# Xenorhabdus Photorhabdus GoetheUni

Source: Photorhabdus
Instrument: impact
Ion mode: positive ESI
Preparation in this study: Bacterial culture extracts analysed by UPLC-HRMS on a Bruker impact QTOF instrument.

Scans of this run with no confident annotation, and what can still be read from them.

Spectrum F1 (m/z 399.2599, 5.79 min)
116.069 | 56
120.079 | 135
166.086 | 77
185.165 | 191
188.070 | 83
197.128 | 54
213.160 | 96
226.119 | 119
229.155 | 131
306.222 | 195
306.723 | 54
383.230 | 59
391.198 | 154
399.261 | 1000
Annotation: Low-mass fragments fit 116.069 C5H10NO2+.

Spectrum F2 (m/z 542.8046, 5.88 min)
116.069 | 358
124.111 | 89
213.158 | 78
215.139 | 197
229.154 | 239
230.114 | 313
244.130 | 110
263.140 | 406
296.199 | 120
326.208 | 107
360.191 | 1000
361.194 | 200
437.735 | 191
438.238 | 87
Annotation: Low-mass fragments fit 116.069 C5H10NO2+.

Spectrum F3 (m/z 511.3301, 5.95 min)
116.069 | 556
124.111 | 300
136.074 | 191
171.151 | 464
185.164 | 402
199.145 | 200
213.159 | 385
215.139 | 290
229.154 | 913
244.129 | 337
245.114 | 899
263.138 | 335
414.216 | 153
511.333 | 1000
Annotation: Low-mass fragments fit 116.069 C5H10NO2+.

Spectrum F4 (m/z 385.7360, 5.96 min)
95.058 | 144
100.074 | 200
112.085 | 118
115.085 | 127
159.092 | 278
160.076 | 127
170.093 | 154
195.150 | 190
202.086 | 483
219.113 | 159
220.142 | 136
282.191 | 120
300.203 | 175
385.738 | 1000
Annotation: Low-mass fragments fit 115.085 C5H11N2O+.

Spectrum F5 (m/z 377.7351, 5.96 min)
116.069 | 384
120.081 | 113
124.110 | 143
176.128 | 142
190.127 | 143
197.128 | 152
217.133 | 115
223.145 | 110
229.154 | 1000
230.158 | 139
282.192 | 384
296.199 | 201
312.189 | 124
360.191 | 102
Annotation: Low-mass fragments fit 116.069 C5H10NO2+.

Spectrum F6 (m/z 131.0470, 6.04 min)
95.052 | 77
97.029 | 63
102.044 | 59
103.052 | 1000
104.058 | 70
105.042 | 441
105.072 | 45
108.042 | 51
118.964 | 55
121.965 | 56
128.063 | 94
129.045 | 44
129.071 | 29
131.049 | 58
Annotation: The ion is C9H7O+. A better scan would help confirm this. Confidence 0.96.
Possible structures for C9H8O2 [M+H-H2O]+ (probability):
  Cinnamic acid, O=C(O)C=Cc1ccccc1 18%
  not listed 82%

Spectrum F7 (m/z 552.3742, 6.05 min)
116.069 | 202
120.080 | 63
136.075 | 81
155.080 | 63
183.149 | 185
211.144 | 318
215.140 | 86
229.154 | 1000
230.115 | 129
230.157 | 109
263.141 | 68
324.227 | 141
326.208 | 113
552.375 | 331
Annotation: Ion C28H50N5O6+, likely [M+H]+ of C28H49N5O6; structure open. Confidence 0.85.
Possible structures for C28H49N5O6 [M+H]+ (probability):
  CC(C)CC(N)C(=O)N1CCCC1C(=O)NC(CC(C)C)C(=O)N1CCCC1C(=O)NC(CC(C)C)C(=O)O 11%
  CCC(C)C(N)C(=O)N1CCCC1C(=O)NC(C(=O)N1CCCC1C(=O)NC(C(=O)O)C(C)CC)C(C)CC (in silico) 4%
  not listed 85%

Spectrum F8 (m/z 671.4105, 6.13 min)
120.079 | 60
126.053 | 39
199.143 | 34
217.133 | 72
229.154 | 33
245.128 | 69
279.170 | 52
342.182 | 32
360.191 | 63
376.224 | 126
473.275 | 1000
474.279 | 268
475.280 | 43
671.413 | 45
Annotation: Fragment formulas: 473.275 C25H37N4O5+, 217.133 C13H17N2O+, 120.079 C8H10N+. Tentatively CC(C)CC(NC(=O)C(Cc1ccccc1)NC(=O)C1CCCN1C(=O)C1CCCN1C(=O)C(NC(=O)C(N)C(C)C)C(C)C)C(=O)O or a related isomer (C35H54N6O7, [M+H]+). Confidence 0.58.
Possible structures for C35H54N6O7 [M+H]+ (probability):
  CC(C)CC(NC(=O)C(Cc1ccccc1)NC(=O)C1CCCN1C(=O)C1CCCN1C(=O)C(NC(=O)C(N)C(C)C)C(C)C)C(=O)O 58%
  CCC(C)C(NC(=O)C(Cc1ccccc1)NC(=O)C1CCCN1C(=O)C1CCCN1C(=O)C(NC(=O)C(N)C(C)C)C(C)C)C(=O)O (in silico) 5%
  not listed 37%

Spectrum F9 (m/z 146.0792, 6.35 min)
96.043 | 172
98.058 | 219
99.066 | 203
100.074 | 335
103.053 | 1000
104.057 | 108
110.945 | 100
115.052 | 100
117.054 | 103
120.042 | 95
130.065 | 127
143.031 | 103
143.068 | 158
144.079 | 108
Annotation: Tentative composition C6H12NO3+. A better scan would help confirm this. Much of the strong signal is not assigned to this ion.

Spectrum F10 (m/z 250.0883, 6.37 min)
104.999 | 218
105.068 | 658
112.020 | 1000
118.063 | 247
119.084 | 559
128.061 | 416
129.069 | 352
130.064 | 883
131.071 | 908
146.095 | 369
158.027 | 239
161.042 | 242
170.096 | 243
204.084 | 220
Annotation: Ion C13H16NO2S+, likely [M+H]+ of C13H15NO2S; structure open. A better scan would help confirm this. Confidence 0.81.

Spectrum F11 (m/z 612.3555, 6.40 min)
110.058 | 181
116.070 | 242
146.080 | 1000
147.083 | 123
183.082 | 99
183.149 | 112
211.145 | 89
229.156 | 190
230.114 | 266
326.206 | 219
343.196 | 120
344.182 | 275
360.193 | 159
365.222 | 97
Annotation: Low-mass fragments fit 116.070 C5H10NO2+.

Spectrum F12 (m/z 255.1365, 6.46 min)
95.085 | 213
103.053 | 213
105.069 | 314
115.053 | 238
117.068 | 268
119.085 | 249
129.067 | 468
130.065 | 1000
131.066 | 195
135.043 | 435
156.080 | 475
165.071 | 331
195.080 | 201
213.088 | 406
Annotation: Neutral losses: C3H6 to 213.088.

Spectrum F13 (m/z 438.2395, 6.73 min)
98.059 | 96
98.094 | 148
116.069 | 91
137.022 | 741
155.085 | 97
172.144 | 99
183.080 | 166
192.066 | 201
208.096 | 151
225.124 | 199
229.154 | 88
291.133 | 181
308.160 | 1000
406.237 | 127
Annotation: Candidate ion formulas, none certain: C23H37NO5P+ (score 0.11, explains 92%); C22H36N3O4S+ (score 0.10, explains 92%). Low-mass fragments fit 116.069 C5H10NO2+, 98.094 C6H12N+.

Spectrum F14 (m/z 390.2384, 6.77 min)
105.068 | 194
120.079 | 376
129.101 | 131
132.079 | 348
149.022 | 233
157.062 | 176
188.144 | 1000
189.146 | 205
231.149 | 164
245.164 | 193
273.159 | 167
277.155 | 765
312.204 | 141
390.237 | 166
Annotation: Assigned ions: 188.144 C13H18N+, 149.022 C8H5O3+, 132.079 C9H10N+, 120.079 C8H10N+. Tentative composition C21H32N3O4+. Confidence 0.78.

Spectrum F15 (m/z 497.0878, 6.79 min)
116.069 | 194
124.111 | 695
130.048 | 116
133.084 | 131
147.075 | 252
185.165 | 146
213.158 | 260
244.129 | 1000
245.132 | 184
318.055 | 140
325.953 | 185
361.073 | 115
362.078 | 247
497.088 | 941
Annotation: Candidate ion formulas, none certain: C15H22N4O13P+ (score 0.19, explains 89%). Low-mass fragments fit 116.069 C5H10NO2+.

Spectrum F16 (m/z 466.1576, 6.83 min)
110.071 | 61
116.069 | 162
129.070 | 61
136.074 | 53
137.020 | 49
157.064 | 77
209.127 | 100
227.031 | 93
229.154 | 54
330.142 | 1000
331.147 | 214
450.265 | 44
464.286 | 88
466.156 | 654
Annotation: Tentatively Photobactin, CC1OC(c2cccc(O)c2O)=NC1C(=O)NCCCCNC(=O)c1cccc(O)c1O (C22H25N3O7, [M+Na]+). Another ion of the same compound would help confirm this. Confidence 0.50.

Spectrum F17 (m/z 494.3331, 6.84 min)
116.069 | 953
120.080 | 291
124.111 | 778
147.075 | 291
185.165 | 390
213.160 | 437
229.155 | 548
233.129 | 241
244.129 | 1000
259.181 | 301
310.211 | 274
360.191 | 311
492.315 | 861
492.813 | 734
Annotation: Low-mass fragments fit 120.080 C8H10N+, 116.069 C5H10NO2+.

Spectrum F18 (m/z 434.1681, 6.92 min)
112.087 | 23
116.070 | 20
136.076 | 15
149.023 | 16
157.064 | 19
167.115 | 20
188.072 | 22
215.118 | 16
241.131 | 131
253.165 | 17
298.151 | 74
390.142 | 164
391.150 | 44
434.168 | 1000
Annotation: Ion C22H25N3NaO5+, likely [M+Na]+ of C22H25N3O5; structure open. Another ion of the same compound would help confirm this. Confidence 0.77.

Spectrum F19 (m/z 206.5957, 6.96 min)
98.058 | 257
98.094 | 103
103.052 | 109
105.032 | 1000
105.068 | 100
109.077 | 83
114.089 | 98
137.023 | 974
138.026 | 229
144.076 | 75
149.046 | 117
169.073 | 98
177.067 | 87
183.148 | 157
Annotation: Unknown.

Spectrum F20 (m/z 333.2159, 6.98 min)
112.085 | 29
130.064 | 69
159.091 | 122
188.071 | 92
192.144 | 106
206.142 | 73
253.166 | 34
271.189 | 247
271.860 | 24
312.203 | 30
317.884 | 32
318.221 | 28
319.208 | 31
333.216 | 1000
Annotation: Candidate ion formulas, none certain: C19H29N2O3+ (score 0.33, explains 67%).

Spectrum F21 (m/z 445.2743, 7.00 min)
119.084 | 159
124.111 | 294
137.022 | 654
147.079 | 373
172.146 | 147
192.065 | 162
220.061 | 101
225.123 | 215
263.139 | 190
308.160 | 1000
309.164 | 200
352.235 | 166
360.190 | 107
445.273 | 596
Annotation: Unassigned.

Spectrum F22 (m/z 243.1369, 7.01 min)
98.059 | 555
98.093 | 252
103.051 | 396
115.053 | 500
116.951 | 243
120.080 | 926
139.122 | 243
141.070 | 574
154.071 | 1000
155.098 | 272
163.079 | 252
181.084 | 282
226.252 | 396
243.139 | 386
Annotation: Low-mass fragments fit 139.122 C8H15N2+.

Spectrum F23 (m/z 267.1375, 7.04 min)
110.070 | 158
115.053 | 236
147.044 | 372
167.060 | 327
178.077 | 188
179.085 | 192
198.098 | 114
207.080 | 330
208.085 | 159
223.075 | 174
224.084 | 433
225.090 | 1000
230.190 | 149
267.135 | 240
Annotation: Reads as calcium adduct ion (CaC15H24Na+). Confidence 0.63.

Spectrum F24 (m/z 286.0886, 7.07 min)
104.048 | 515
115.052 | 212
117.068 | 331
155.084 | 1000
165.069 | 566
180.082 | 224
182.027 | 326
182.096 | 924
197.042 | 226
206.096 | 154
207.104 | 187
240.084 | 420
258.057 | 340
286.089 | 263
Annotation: Candidate ion formulas, none certain: C16H16NO2S+ (score 0.87, explains 97%). The first would be C16H15NO2S as [M+H]+. If C16H16NO2S+: main product ions: 165.069 C13H9+, 155.084 C12H11+. Neutral losses: C2H4 to 258.057, CH2O2 to 240.084.

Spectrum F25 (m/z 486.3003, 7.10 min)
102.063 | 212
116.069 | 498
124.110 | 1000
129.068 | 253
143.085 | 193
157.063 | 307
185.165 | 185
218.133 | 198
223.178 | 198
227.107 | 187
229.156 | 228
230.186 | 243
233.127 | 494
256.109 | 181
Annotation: Low-mass fragments fit 143.085 C11H11+, 116.069 C5H10NO2+, 102.063 C3H8N3O+.

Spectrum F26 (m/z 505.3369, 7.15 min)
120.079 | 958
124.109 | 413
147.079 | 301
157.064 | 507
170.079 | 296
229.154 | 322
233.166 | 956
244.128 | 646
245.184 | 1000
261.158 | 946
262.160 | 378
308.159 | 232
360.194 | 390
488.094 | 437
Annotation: Ion C27H45N4O5+, likely [M+H]+ of C27H44N4O5; structure open. A better scan would help confirm this. Confidence 0.90.

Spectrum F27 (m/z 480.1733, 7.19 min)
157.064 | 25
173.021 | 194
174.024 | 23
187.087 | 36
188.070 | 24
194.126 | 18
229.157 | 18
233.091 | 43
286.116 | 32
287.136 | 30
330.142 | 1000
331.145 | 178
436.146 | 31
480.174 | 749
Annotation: Ion C23H27N3NaO7+, likely [M+Na]+ of C23H27N3O7; structure open. Another ion of the same compound would help confirm this. Confidence 0.88.

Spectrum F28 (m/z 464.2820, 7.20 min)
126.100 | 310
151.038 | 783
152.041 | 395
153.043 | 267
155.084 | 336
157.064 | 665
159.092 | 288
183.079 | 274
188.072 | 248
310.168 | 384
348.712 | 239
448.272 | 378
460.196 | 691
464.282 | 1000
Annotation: Unassigned.

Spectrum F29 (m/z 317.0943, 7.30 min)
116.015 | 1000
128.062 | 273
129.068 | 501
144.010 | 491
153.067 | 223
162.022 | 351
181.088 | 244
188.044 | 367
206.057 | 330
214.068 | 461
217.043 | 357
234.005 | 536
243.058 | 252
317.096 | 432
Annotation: Candidate ion formulas, none certain: C16H17N2O3S+ (score 0.68, explains 93%). The first would be C16H16N2O3S as [M+H]+. If C16H17N2O3S+: fragment formulas: 217.043 C11H9N2OS+, 214.068 C13H12NS+, 162.022 C5H8NO3S+, 144.010 C5H6NO2S+, 129.068 C10H9+, 116.015 C4H6NOS+.
